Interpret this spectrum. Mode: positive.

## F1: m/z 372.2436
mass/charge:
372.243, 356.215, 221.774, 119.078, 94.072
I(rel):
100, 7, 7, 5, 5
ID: Tentative composition C25H30N3+. RT 807 s.

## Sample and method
Species: Sorghum bicolor
Instrument: Orbitrap Fusion
Method: HSS T3 reversed-phase LC, positive ESI, Orbitrap Fusion
Strain: accession PI29
Material: root
Dataset: Sorghum Root Metabolomics
